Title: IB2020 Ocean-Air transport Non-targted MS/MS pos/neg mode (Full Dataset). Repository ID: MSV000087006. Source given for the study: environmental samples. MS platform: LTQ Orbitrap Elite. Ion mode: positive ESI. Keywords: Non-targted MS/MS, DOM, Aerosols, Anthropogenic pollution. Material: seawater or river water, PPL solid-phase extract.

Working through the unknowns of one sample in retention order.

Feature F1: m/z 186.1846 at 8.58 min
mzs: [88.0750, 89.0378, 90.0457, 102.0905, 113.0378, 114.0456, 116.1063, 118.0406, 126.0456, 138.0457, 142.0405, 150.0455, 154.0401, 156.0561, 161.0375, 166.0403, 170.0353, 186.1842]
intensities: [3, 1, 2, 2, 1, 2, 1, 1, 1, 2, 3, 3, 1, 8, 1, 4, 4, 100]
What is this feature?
Ion formula probably C11H24NO+. The call may need more than this one scan.

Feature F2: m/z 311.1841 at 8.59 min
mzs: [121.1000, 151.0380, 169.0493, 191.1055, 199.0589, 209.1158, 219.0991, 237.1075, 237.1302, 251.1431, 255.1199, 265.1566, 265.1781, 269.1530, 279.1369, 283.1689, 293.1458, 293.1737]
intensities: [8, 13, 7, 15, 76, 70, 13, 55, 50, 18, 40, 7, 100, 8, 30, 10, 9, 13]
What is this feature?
Likely formula C17H26O5 ([M+H]+, ion C17H27O5+).

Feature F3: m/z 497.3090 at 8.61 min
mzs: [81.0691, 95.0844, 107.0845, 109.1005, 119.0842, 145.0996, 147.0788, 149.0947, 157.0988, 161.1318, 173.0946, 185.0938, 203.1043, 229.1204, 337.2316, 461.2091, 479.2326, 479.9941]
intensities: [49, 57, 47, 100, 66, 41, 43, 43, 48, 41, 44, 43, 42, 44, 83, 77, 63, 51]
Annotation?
Ion formula probably C27H45O8+.
Ranked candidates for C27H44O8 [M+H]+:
- CC(C)(O)CCC(O)C(C)(O)C1CCC2(O)C3=CC(=O)C4(O)CC(O)C(O)CC4(C)C3CCC12C (0.29)
- CC(C)(O)CCC(O)C(C)(O)C1CCC2(O)C3=CC(=O)C4CC(O)C(O)CC4(C)C3(O)CCC12C (0.13)
- muristerone a, CC(C)CCC(O)C(C)(O)C1CCC2(O)C3=CC(=O)C4(O)CC(O)C(O)CC4(C)C3C(O)CC12C (0.07)
- CC(CO)CCC(O)C(C)(O)C1CCC2(O)C3=CC(=O)C4(O)CC(O)C(O)CC4(C)C3CCC12C (0.03)
- other (0.48)

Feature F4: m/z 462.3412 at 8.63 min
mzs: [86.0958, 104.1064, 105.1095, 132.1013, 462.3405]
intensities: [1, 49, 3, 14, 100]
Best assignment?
[M+H]+ of C24H47NO7; a weak lead is LDGCC 14:0, CCCCCCCCCCCCCC(=O)OCC(O)COC(OCC[N+](C)(C)C)C(=O)[O-] or something close to it.
Ranked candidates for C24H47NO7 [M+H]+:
- LDGCC 14:0, CCCCCCCCCCCCCC(=O)OCC(O)COC(OCC[N+](C)(C)C)C(=O)[O-] (0.63)
- other (0.37)

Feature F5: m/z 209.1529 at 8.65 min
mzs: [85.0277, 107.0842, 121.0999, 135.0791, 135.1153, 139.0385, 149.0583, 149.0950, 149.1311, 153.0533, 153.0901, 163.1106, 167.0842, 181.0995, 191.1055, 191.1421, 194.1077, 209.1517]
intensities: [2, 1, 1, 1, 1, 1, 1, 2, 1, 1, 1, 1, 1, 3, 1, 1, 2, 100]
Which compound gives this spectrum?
Likely formula C13H20O2 ([M+H]+, ion C13H21O2+).

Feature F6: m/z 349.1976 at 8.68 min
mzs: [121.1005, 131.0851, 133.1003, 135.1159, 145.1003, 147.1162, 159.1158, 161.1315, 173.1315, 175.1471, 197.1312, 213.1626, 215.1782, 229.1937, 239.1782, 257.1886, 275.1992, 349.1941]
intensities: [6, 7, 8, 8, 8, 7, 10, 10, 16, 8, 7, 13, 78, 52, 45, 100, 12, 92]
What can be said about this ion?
Formula candidates: C18H30NaO5+, score 0.15. By mass alone: 173.1315 C13H17+, 161.1315 C12H17+, 159.1158 C12H15+, 147.1162 C11H15+, 145.1003 C11H13+, 135.1159 C10H15+, 133.1003 C10H13+, 131.0851 C10H11+.

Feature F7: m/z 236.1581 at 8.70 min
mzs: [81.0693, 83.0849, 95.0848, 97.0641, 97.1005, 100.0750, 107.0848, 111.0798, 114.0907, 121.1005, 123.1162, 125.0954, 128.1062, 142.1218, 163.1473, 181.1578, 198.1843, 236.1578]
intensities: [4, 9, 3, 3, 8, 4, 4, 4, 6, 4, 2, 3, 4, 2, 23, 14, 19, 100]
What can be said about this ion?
Ion formula probably C12H25ClNO+. The selected precursor is its M+2 isotope peak.

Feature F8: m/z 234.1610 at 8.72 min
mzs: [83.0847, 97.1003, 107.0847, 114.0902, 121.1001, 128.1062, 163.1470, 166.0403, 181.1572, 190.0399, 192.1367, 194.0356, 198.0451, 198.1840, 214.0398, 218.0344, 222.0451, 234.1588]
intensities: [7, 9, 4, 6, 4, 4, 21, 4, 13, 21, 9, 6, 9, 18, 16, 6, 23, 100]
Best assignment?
Mass differences fit HCl to 198.1840. By mass alone: 163.1470 C12H19+, 128.1062 C7H14NO+, 114.0902 C6H12NO+, 107.0847 C8H11+, 97.1003 C7H13+, 83.0847 C6H11+.

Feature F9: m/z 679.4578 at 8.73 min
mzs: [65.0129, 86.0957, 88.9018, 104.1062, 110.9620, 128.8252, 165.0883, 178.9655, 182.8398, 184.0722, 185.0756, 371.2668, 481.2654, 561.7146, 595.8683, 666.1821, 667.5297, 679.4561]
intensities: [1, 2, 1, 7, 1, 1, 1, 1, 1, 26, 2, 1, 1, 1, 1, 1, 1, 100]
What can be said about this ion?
By mass alone: 104.1062 C5H14NO+, 86.0957 C5H12N+. Possible markers: 104.1062 (choline).

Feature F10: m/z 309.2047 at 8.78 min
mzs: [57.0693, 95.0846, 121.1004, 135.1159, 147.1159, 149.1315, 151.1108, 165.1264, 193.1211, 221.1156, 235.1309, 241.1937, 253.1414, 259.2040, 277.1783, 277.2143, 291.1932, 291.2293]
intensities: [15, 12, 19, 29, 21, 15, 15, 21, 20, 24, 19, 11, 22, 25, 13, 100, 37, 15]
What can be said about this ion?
Composition C18H29O4+; not identified further.

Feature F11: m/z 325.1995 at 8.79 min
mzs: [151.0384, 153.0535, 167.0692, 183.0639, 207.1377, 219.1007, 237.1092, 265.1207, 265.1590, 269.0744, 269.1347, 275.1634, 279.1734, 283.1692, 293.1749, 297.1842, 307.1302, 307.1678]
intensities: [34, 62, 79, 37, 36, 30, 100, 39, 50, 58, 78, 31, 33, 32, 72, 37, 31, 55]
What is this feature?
Composition C18H29O5+; not identified further. A better scan would help confirm this.

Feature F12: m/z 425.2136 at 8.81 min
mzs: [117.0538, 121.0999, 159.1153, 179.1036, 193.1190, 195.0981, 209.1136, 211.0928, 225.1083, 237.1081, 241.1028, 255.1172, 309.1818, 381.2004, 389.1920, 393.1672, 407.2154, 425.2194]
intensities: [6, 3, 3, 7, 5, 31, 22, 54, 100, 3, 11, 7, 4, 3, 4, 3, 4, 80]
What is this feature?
Formula candidates: C20H34NaO8+, score 0.28. By mass alone: 117.0538 C5H9O3+.

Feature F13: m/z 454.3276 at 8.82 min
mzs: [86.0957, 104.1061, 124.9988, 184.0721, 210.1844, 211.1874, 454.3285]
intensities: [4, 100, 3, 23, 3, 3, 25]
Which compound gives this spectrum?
Probably LPC O-14:0, C22H48NO6P, as [M+H]+.

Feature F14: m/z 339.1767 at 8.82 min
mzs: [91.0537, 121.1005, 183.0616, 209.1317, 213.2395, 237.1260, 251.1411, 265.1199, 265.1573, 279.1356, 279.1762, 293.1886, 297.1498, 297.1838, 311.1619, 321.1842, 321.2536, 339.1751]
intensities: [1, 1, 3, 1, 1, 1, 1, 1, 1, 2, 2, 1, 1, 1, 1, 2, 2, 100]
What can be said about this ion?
Composition C16H28NaO6+; not identified further. This ion alone may not settle the call.

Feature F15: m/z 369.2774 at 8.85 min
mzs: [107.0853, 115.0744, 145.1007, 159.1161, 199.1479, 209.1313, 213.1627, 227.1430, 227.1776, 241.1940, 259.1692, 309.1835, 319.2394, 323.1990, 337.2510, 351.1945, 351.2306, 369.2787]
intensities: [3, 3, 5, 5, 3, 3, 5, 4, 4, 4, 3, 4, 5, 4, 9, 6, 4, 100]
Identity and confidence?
Mass differences fit CH4O to 337.2510. By mass alone: 159.1161 C12H15+, 145.1007 C11H13+, 115.0744 C6H11O2+, 107.0853 C8H11+.

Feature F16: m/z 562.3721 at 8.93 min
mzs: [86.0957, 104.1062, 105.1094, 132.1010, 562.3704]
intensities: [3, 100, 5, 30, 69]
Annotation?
[M+H]+ of C32H51NO7; a weak lead is LDGCC 22:6, CCC=CCC=CCC=CCC=CCC=CCC=CCCC(=O)OCC(O)COC(OCC[N+](C)(C)C)C(=O)[O-] or something close to it. Class: Glycerolipids.
Ranked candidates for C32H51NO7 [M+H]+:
- LDGCC 22:6, CCC=CCC=CCC=CCC=CCC=CCC=CCCC(=O)OCC(O)COC(OCC[N+](C)(C)C)C(=O)[O-] (0.66)
- CCC=CCC=CCC=CCC=CCC=CCC=CCCC(=O)OC(CO)COC(OCC[N+](C)(C)C)C(=O)[O-] (in silico) (0.03)
- other (0.31)

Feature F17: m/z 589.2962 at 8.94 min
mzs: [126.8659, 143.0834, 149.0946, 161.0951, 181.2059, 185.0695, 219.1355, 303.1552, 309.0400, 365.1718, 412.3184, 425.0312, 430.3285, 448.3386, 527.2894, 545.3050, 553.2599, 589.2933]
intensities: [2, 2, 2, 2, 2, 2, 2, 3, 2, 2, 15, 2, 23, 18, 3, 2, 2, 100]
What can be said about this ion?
Ion formula probably C30H46NaO10+. A better scan would help confirm this.

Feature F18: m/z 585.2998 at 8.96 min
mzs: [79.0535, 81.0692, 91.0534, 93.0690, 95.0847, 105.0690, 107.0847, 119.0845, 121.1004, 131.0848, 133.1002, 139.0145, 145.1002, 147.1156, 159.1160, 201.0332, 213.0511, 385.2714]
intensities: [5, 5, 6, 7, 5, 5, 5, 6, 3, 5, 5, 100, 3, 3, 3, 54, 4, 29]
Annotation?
By mass alone: 119.0845 C9H11+, 93.0690 C7H9+, 91.0534 C7H7+, 81.0692 C6H9+.

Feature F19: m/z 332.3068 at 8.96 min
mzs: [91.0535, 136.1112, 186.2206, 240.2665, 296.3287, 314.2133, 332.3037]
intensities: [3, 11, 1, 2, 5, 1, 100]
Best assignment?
Composition C20H43ClN+; not identified further. A better scan would help confirm this.

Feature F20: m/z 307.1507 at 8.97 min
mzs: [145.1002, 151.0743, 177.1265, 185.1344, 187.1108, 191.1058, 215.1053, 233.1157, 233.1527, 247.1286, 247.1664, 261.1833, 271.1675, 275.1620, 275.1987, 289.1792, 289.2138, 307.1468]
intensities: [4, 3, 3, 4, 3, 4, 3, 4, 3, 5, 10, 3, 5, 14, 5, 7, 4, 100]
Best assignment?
Mass differences fit C2H4O2 to 247.1286. By mass alone: 145.1002 C11H13+.

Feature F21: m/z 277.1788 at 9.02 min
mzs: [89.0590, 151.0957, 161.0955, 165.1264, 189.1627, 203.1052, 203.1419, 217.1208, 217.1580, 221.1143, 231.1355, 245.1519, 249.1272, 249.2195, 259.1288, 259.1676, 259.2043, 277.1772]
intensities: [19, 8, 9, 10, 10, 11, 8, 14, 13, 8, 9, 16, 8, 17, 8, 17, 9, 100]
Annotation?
Likely formula C17H24O3 ([M+H]+, ion C17H25O3+).

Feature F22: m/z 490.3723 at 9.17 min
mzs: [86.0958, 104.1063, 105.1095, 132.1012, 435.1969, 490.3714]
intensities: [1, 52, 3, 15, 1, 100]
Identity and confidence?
[M+H]+ of C26H51NO7; probably LDGCC 16:0, CCCCCCCCCCCCCCCC(=O)OCC(O)COC(OCC[N+](C)(C)C)C(=O)[O-] or a near isomer.
Ranked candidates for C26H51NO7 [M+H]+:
- LDGCC 16:0, CCCCCCCCCCCCCCCC(=O)OCC(O)COC(OCC[N+](C)(C)C)C(=O)[O-] (0.84)
- other (0.16)

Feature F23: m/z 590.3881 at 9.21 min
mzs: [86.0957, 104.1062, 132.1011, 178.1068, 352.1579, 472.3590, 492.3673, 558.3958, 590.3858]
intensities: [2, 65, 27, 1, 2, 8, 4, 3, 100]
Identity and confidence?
Formula candidates: C30H56NO10+, score 0.72. By mass alone: 132.1011 C6H14NO2+, 104.1062 C5H14NO+. Possible markers: 104.1062 (choline).

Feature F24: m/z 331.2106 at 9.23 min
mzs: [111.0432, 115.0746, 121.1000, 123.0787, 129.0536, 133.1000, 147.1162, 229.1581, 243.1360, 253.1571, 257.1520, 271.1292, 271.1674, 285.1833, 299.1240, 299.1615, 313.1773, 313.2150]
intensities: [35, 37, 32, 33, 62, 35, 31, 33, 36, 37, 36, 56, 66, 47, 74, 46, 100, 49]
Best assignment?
By mass alone: 129.0536 C6H9O3+, 121.1000 C9H13+, 115.0746 C6H11O2+, 111.0432 C6H7O2+.

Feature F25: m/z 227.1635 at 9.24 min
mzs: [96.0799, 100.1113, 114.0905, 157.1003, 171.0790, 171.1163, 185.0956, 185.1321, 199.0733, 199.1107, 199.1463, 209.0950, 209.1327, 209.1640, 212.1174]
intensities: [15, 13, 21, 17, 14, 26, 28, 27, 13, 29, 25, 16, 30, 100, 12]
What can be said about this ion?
Composition C13H23O3+; not identified further. A better scan would help confirm this.
